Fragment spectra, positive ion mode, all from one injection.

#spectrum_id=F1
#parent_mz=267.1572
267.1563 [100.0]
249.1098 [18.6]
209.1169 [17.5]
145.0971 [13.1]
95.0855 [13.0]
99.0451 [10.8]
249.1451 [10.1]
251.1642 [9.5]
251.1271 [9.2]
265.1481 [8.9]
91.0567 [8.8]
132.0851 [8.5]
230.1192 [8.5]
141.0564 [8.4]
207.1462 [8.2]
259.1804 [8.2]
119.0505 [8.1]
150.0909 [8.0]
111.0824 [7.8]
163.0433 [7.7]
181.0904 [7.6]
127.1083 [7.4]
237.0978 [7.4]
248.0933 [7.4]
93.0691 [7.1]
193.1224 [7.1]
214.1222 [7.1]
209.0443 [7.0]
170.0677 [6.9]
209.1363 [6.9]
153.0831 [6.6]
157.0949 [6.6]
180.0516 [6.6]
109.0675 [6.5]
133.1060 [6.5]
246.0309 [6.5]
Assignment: Best ion formula, uncertain: C13H24NaO4+. RT 2.8 min.

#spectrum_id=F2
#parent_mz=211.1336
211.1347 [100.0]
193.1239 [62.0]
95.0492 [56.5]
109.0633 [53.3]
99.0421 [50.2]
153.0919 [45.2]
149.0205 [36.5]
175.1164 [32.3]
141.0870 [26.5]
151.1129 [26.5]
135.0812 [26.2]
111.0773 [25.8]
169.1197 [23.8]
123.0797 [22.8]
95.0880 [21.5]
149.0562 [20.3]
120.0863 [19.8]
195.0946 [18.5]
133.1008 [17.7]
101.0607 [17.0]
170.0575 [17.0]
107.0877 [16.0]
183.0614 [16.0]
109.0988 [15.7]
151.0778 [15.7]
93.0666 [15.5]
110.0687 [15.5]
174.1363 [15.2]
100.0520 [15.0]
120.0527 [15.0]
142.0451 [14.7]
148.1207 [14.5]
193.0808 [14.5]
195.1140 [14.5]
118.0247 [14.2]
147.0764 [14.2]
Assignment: Precursor loses C2H4O2 to 151.1129. By mass alone: 153.0919 C9H13O2+, 135.0812 C9H11O+, 133.1008 C10H13+, 101.0607 C5H9O2+. RT 2.9 min.

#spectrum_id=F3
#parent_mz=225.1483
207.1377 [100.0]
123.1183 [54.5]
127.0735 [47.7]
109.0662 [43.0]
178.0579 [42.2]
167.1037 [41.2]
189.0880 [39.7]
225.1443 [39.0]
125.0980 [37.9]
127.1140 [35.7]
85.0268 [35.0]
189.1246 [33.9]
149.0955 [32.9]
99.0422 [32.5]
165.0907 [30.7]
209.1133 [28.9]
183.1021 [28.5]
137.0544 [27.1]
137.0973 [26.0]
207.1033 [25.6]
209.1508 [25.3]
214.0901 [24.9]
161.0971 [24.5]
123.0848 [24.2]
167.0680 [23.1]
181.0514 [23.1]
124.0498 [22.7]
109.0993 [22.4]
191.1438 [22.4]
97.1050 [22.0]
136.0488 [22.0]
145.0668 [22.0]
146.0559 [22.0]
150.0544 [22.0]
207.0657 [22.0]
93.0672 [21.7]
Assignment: Best ion formula, uncertain: C13H21O3+. Some main peaks are unassigned, so the spectrum may be mixed. RT 2.8 min.

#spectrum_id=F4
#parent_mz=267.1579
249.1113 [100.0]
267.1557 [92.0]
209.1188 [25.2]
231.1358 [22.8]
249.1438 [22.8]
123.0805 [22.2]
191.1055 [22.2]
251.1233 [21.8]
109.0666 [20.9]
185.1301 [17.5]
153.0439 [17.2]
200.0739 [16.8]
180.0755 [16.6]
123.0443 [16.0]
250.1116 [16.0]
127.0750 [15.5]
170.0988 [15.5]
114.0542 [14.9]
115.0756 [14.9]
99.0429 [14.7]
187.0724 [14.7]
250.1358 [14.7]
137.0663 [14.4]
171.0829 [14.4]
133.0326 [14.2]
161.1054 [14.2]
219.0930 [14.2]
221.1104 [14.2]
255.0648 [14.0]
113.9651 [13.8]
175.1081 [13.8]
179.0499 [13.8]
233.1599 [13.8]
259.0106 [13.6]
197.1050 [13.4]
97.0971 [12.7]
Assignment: Precursor loses 2 H2O to 231.1358. RT 2.8 min.

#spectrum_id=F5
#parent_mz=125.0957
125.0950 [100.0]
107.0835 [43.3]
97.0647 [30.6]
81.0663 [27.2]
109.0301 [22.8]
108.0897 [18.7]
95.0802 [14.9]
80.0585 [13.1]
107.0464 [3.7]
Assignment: The ion is C8H13O+. This scan alone may not settle the call. RT 2.8 min.

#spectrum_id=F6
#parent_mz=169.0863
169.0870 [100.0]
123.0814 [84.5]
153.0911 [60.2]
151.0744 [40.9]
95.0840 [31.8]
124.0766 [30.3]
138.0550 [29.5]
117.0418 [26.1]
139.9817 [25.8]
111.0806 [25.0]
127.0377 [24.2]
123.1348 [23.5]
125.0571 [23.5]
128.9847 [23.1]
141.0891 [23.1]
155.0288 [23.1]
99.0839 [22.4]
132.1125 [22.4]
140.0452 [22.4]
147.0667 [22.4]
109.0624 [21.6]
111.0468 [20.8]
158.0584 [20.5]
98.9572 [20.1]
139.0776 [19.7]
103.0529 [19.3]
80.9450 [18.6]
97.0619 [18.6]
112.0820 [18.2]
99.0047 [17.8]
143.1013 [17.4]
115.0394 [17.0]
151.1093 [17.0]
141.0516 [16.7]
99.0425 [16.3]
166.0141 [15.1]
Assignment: C9H13O3+; most likely C9H12O3 as [M+H]+. No structure assigned. RT 2.9 min.

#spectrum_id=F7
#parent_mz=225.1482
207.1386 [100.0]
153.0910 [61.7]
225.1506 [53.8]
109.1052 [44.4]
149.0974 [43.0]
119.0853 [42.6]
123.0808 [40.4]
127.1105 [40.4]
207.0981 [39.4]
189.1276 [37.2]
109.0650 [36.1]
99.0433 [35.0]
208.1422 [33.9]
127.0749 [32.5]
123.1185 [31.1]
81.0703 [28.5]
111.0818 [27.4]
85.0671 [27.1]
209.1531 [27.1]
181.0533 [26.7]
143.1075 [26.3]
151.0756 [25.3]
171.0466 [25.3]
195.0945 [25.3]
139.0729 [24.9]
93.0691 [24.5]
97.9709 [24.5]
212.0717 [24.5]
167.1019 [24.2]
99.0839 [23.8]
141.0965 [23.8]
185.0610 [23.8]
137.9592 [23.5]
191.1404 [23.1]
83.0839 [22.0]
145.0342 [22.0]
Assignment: Precursor loses 2 H2O to 189.1276. By mass alone: 143.1075 C8H15O2+, 123.0808 C8H11O+, 119.0853 C9H11+, 93.0691 C7H9+, 81.0703 C6H9+. RT 2.8 min.

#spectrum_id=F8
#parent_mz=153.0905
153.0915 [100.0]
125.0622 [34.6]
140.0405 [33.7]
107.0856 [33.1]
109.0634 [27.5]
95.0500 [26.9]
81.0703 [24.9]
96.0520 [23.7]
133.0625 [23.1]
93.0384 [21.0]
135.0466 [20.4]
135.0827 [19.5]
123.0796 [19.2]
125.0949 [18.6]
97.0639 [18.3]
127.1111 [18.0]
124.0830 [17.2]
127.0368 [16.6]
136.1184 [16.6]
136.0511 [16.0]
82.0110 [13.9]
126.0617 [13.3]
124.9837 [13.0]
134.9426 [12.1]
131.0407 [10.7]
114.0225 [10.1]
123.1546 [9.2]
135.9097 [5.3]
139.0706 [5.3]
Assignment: Best ion formula, uncertain: C9H13O2+. RT 2.8 min.

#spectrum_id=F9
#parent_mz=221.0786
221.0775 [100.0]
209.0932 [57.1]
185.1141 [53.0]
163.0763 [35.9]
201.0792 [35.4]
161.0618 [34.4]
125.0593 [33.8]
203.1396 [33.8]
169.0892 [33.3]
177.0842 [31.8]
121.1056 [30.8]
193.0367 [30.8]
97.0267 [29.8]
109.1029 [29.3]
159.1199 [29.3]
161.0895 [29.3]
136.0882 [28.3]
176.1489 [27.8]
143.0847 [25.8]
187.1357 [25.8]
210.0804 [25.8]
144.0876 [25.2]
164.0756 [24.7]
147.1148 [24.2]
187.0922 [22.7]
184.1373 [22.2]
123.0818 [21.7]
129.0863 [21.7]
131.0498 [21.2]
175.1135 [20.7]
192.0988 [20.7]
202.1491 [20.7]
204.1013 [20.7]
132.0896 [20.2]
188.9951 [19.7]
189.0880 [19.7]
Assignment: Best ion formula, uncertain: C10H14NaO4+. This ion alone may not settle the call. Some main peaks are unassigned, so the spectrum may be mixed. RT 2.8 min.

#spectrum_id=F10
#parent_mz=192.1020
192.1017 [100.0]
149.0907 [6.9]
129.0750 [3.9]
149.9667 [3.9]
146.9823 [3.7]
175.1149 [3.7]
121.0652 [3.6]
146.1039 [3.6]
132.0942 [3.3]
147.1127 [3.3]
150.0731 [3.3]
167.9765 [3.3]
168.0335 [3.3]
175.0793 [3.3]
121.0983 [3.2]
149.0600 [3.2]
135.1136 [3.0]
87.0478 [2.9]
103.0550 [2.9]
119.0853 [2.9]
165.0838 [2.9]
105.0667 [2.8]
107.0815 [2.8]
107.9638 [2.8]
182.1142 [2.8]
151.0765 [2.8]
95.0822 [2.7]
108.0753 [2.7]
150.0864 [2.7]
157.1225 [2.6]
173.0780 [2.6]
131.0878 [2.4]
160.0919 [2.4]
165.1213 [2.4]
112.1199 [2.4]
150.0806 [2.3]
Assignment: Best ion formula, uncertain: C11H14NO2+. RT 2.9 min.

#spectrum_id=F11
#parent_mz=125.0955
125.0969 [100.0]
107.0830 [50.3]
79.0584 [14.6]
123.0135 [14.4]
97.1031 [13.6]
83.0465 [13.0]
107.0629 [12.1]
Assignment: Best ion formula, uncertain: C8H13O+. This scan alone may not settle the call. RT 2.8 min.

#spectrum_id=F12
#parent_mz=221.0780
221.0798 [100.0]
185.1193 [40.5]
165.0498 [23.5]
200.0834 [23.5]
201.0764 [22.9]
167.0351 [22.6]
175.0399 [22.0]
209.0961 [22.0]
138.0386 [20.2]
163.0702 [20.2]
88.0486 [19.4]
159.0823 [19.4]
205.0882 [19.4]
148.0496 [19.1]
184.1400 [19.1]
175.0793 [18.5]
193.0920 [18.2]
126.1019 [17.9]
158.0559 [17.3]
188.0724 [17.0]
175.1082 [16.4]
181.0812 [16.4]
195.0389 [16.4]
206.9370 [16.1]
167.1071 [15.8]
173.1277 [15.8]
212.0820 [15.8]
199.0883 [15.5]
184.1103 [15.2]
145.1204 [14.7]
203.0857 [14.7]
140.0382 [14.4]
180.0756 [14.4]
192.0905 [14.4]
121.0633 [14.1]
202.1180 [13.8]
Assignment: The ion is C10H14NaO4+. This ion alone may not settle the call. Some main peaks are unassigned, so the spectrum may be mixed. RT 2.8 min.

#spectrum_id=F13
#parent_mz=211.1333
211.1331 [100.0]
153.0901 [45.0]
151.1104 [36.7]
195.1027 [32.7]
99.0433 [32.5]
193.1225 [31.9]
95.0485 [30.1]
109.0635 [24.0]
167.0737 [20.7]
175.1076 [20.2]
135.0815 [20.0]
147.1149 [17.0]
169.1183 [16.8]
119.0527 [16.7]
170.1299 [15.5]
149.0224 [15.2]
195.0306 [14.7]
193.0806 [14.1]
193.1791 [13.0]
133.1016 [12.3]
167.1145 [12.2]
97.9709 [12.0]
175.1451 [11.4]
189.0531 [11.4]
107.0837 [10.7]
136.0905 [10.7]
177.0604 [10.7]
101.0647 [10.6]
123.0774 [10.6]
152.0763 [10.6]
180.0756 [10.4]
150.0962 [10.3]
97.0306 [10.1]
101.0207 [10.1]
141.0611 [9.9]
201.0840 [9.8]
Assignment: The ion is C12H19O3+. RT 2.8 min.

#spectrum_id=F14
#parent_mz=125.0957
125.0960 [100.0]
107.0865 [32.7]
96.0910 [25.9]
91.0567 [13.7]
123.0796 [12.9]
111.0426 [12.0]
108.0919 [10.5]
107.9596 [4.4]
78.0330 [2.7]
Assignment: Best ion formula, uncertain: C8H13O+. RT 2.8 min.

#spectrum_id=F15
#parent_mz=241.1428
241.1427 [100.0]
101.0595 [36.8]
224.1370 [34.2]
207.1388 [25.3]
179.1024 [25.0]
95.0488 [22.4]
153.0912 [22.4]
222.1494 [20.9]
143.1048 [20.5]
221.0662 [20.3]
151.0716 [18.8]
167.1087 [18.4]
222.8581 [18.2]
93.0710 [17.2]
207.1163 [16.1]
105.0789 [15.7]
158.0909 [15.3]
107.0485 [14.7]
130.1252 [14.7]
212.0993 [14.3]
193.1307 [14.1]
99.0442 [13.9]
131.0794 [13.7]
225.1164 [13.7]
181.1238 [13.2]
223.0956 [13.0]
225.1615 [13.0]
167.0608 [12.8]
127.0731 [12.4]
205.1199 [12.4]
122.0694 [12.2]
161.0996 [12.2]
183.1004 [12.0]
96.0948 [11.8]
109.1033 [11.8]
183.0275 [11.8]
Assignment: Best ion formula, uncertain: C13H21O4+. This scan alone may not settle the call. Some main peaks are unassigned, so the spectrum may be mixed. RT 2.9 min.

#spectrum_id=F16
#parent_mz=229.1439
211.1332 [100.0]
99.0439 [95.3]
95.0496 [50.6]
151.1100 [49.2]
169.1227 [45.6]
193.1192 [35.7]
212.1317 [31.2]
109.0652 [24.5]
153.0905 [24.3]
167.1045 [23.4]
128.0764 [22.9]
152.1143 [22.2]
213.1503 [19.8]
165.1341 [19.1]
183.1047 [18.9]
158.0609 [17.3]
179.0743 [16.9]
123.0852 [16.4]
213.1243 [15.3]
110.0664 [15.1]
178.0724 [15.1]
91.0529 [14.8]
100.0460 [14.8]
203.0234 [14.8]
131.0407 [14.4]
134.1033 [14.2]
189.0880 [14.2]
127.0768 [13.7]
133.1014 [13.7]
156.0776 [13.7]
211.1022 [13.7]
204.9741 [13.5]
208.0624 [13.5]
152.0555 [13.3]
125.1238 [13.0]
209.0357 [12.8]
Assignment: The ion is C12H21O4+. RT 2.9 min.

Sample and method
Listed for the study as a whole: Homo sapiens, environmental samples
Mass spectrometer: maXis
Preparation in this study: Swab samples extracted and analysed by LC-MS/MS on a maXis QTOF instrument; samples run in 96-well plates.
Run details: material: house wall surface
Title: Amazon skin and environmental samples
Tags: Amazon, skin, environment
MassIVE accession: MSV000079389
